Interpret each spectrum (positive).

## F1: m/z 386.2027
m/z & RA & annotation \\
79.8917 & 4 &  \\
81.9847 & 4 &  \\
103.0384 & 16 & C4H7O3+ \\
103.0746 & 4 & C5H11O2+ \\
114.0657 & 4 &  \\
116.0699 & 9 &  \\
117.0541 & 57 & C5H9O3+ \\
119.1304 & 4 &  \\
154.8174 & 4 &  \\
166.0970 & 4 &  \\
229.1281 & 17 &  \\
246.0177 & 4 &  \\
248.0584 & 8 &  \\
249.2288 & 4 &  \\
260.7448 & 4 &  \\
271.1392 & 7 &  \\
273.1430 & 9 &  \\
301.9890 & 4 &  \\
305.1276 & 4 &  \\
340.1555 & 4 &  \\
354.1036 & 4 &  \\
358.1246 & 4 &  \\
368.1150 & 8 &  \\
368.1498 & 6 &  \\
368.1853 & 7 &  \\
369.1649 & 4 &  \\
371.9791 & 4 &  \\
386.2004 & 100 & C15H32NO10+ precursor \\
Annotation?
Ion C15H32NO10+, likely [M+NH4]+ of C15H28O10; structure open. This scan alone may not settle the call. Eluted at 225 s.
Chance of each structure for C15H28O10 [M+NH4]+: 32% COC(=O)COCCOCCOCCOCCOCCOCC(=O)O; 68% not listed

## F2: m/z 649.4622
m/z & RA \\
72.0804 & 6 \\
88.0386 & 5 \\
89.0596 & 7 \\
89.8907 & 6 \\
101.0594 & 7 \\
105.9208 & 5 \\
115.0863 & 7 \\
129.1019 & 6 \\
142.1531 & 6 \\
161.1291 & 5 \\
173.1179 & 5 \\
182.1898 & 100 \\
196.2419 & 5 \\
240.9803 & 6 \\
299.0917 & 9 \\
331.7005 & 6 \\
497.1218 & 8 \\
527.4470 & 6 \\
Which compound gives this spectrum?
Small ions: 129.1019 C6H13N2O+, 115.0863 C5H11N2O+, 101.0594 C5H9O2+, 89.0596 C4H9O2+, 72.0804 C4H10N+. No confident formula. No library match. Eluted at 308 s.

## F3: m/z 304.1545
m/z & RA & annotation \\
82.0646 & 2 &  \\
105.0330 & 2 &  \\
150.0909 & 3 &  \\
182.1170 & 100 & C10H16NO2+ \\
183.1203 & 17 &  \\
304.1537 & 42 & C17H22NO4+ precursor \\
Annotation?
[M+H]+ of C17H21NO4, probably Cocaine, COC(=O)C1C(OC(=O)c2ccccc2)CC2CCC1N2C. Class: Benzene and substituted derivatives. Eluted at 310 s.
Chance of each structure for C17H21NO4 [M+H]+: 88% Cocaine, COC(=O)C1C(OC(=O)c2ccccc2)CC2CCC1N2C; 12% not listed

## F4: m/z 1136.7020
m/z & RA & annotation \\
71.9362 & 3 &  \\
73.0733 & 3 &  \\
87.0435 & 28 & C4H7O2+ \\
89.0591 & 100 & C4H9O2+ \\
107.0696 & 5 & C4H11O3+ \\
131.0687 & 10 &  \\
133.0853 & 82 & C6H13O3+ \\
148.8385 & 3 &  \\
177.1115 & 13 & C8H17O4+ \\
183.9267 & 5 &  \\
190.0967 & 3 &  \\
499.0866 & 3 &  \\
998.0667 & 3 &  \\
1021.8993 & 3 &  \\
Annotation?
[M+NH4]+ of C50H102O26; best candidate, uncertain: OCCOCCOCCOCCOCCOCCOCCOCCOCCOCCOCCOCCOCCOCCOCCOCCOCCOCCOCCOCCOCCOCCOCCOCCOCCO. Eluted at 319 s.
Chance of each structure for C50H102O26 [M+NH4]+: 66% OCCOCCOCCOCCOCCOCCOCCOCCOCCOCCOCCOCCOCCOCCOCCOCCOCCOCCOCCOCCOCCOCCOCCOCCOCCO; 34% not listed

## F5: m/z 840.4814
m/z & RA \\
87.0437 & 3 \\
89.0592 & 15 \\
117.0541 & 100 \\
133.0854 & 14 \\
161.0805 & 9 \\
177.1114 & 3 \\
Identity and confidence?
Small ions: 161.0805 C7H13O4+, 133.0854 C6H13O3+, 117.0541 C5H9O3+, 89.0592 C4H9O2+. Commonly read as 89.0592 (polyethylene glycol unit), though other structures fit. No confident formula. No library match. Eluted at 350 s.

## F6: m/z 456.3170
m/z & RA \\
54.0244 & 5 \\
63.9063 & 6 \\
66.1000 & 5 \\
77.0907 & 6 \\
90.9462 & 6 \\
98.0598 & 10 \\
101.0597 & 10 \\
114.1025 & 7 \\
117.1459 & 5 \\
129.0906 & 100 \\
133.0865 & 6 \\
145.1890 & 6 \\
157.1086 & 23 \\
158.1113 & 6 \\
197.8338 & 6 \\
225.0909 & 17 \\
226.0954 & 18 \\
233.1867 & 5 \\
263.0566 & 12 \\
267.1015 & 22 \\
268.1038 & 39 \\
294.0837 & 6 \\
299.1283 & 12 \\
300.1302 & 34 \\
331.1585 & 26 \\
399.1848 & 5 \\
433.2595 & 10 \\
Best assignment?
The ion is C21H46NO9+. This scan alone may not settle the call. Eluted at 355 s.

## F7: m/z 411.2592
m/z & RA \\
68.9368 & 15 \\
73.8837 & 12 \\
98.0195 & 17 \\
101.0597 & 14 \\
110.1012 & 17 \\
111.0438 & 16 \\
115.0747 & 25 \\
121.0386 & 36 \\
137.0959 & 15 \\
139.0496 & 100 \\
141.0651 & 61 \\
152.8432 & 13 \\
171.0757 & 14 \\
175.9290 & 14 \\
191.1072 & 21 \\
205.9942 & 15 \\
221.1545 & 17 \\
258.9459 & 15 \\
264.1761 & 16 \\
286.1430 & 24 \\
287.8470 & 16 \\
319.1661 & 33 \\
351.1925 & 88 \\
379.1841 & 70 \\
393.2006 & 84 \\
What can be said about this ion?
Small ions: 171.0757 C7H11N2O3+, 141.0651 C6H9N2O2+, 139.0496 C6H7N2O2+, 137.0959 C9H13O+, 115.0747 C6H11O2+, 111.0438 C6H7O2+, 101.0597 C5H9O2+. No confident formula. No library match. Eluted at 355 s.

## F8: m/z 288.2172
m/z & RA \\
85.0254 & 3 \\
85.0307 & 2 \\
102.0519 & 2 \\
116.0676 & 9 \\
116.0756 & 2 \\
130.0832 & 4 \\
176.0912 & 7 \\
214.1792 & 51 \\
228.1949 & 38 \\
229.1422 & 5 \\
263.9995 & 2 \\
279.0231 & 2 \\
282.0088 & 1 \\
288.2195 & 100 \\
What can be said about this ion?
Losses from the precursor: C2H4O2 to 228.1949. Tentative formulas, best first: C15H30NO4+ 0.44. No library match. Eluted at 357 s.

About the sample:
Source given for the study: environmental samples
Acquired on: LTQ Orbitrap Elite
Study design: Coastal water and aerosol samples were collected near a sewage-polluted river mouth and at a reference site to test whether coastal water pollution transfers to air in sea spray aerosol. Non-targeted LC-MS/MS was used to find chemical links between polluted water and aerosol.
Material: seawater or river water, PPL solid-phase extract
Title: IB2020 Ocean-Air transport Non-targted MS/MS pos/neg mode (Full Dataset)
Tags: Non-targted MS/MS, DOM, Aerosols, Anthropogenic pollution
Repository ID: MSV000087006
